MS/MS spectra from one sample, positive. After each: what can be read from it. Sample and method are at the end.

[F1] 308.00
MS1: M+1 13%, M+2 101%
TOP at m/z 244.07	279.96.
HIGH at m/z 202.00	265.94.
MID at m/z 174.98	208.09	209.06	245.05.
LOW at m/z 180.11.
Likely inorganic or metal-containing ion. Confidence 0.80. RT = 244 s Collision energy 35.

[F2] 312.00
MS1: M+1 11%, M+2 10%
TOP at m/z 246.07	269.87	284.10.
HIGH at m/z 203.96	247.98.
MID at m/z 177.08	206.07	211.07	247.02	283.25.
Likely inorganic or metal-containing ion. A better scan would help confirm this. Confidence 0.78. RT = 252 s Collision energy 35.

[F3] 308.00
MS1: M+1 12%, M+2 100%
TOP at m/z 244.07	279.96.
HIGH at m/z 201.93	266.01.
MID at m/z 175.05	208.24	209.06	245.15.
Likely inorganic or metal-containing ion. A better scan would help confirm this. Confidence 0.78. RT = 238 s Collision energy 35.

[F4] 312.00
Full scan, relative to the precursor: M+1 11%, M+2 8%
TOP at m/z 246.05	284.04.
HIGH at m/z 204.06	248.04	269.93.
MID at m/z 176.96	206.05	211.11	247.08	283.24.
Likely inorganic or metal-containing ion. A better scan would help confirm this. Confidence 0.78. RT = 246 s Collision energy 35.

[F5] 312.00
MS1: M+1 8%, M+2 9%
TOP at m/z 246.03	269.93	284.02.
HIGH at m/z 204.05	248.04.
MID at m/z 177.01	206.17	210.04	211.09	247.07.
Likely inorganic or metal-containing ion. A better scan would help confirm this. Confidence 0.78. RT = 250 s Collision energy 35.

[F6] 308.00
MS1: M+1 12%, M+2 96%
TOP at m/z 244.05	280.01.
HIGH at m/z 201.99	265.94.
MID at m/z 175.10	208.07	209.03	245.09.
Likely inorganic or metal-containing ion. A better scan would help confirm this. Confidence 0.78. RT = 250 s Collision energy 35.

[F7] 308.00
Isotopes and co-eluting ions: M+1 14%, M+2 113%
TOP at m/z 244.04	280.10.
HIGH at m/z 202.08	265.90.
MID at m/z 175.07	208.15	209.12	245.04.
Likely inorganic or metal-containing ion. A better scan would help confirm this. Confidence 0.78. RT = 242 s Collision energy 35.

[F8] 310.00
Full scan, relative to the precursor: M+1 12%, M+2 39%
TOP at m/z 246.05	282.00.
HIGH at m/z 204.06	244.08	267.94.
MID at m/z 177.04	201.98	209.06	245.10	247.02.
Likely inorganic or metal-containing ion. A better scan would help confirm this. Confidence 0.78. RT = 235 s Collision energy 35.

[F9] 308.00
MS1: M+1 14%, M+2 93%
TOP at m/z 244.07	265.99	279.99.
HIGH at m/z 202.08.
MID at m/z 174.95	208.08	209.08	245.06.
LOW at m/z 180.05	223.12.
Likely inorganic or metal-containing ion. A better scan would help confirm this. Confidence 0.78. RT = 245 s Collision energy 35.

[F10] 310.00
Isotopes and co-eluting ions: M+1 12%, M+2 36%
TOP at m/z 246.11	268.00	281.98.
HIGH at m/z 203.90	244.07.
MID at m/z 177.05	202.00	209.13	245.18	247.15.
Likely inorganic or metal-containing ion. A better scan would help confirm this. Confidence 0.78. RT = 238 s Collision energy 35.

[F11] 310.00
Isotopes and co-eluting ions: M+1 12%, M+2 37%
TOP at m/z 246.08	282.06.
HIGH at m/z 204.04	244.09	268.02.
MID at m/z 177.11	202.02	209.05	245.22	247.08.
Likely inorganic or metal-containing ion. A better scan would help confirm this. Confidence 0.78. RT = 252 s Collision energy 35.

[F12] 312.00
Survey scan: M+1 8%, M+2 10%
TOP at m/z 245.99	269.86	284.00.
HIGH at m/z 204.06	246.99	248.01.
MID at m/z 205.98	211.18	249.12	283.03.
Likely inorganic or metal-containing ion. A better scan would help confirm this. Confidence 0.78. RT = 239 s Collision energy 35.

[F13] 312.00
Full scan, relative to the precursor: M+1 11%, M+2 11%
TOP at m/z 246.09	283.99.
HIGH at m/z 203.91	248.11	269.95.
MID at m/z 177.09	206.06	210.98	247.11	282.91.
Likely inorganic or metal-containing ion. A better scan would help confirm this. Confidence 0.78. RT = 234 s Collision energy 35.

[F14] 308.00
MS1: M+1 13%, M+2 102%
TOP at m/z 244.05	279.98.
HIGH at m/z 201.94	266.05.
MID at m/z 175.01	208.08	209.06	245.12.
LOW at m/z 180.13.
Likely inorganic or metal-containing ion. A better scan would help confirm this. Confidence 0.78. RT = 241 s Collision energy 35.

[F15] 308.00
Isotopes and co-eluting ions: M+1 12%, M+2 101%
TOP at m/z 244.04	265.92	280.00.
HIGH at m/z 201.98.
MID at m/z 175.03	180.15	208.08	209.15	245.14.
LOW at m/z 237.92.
Likely inorganic or metal-containing ion. A better scan would help confirm this. Confidence 0.78. RT = 251 s Collision energy 35.

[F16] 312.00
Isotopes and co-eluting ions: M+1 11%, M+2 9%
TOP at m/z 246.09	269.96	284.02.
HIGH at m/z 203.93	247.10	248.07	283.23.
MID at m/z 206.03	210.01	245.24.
Likely inorganic or metal-containing ion. A better scan would help confirm this. Confidence 0.78. RT = 249 s Collision energy 35.

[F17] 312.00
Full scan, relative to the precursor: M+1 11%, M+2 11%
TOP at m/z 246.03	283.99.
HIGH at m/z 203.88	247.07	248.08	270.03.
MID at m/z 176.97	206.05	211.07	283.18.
Likely inorganic or metal-containing ion. A better scan would help confirm this. Confidence 0.78. RT = 245 s Collision energy 35.

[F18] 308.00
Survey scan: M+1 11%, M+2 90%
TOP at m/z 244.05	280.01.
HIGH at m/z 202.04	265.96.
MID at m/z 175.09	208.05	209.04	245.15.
Likely inorganic or metal-containing ion. A better scan would help confirm this. Confidence 0.78. RT = 235 s Collision energy 35.

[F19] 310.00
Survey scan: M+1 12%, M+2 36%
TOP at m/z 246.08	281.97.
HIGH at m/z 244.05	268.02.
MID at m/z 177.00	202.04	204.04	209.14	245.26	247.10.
Likely inorganic or metal-containing ion. A better scan would help confirm this. Confidence 0.78. RT = 237 s Collision energy 35.

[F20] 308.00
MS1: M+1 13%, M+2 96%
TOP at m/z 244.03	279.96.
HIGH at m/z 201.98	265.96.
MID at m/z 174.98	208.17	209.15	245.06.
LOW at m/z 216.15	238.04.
Likely inorganic or metal-containing ion. A better scan would help confirm this. Confidence 0.78. RT = 236 s Collision energy 35.

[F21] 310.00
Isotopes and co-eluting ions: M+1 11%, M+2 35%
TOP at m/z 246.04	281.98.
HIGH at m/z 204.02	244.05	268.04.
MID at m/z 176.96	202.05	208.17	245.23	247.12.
Likely inorganic or metal-containing ion. A better scan would help confirm this. Confidence 0.78. RT = 240 s Collision energy 35.

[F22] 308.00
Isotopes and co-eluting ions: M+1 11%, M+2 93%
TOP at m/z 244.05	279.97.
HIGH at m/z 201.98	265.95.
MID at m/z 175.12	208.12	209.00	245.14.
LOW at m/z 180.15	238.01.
Likely inorganic or metal-containing ion. A better scan would help confirm this. Confidence 0.78. RT = 248 s Collision energy 35.

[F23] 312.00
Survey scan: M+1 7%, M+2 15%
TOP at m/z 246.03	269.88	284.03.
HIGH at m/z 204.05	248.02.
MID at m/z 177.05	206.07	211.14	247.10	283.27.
Likely inorganic or metal-containing ion. A better scan would help confirm this. Confidence 0.78. RT = 237 s Collision energy 35.

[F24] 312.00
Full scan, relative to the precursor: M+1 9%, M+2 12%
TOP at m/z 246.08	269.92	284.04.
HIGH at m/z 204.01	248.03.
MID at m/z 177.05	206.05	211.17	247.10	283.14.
Likely inorganic or metal-containing ion. A better scan would help confirm this. Confidence 0.78. RT = 240 s Collision energy 35.

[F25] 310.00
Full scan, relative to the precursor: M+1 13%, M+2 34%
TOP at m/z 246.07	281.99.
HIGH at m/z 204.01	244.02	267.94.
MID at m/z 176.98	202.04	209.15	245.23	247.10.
Likely inorganic or metal-containing ion. A better scan would help confirm this. Confidence 0.78. RT = 242 s Collision energy 35.

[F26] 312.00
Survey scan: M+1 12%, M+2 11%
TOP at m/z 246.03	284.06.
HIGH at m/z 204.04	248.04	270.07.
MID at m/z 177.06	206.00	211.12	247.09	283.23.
Likely inorganic or metal-containing ion. A better scan would help confirm this. Confidence 0.78. RT = 242 s Collision energy 35.

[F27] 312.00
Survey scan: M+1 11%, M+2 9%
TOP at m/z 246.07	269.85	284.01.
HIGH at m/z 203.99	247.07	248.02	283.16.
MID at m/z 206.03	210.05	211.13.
Likely inorganic or metal-containing ion. A better scan would help confirm this. Confidence 0.78. RT = 248 s Collision energy 35.

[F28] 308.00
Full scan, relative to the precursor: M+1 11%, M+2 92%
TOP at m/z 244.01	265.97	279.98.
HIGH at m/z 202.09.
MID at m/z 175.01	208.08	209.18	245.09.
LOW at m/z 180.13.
Likely inorganic or metal-containing ion. A better scan would help confirm this. Confidence 0.78. RT = 239 s Collision energy 35.

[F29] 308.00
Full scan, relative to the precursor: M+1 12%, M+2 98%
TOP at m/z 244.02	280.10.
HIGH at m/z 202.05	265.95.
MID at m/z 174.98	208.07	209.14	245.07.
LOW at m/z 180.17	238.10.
Likely inorganic or metal-containing ion. A better scan would help confirm this. Confidence 0.78. RT = 247 s Collision energy 35.

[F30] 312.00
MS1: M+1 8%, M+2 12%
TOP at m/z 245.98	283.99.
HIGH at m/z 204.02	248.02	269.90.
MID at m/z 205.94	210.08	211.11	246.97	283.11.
Likely inorganic or metal-containing ion. A better scan would help confirm this. Confidence 0.78. RT = 243 s Collision energy 35.

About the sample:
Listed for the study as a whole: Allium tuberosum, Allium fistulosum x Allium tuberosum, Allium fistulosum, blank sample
Acquired on: LTQ-FT (Thermo Fisher Scientific)
Sample metadata: organism: Allium tuberosum; tissue: leaf; cultivar: Kinumidori
Dataset: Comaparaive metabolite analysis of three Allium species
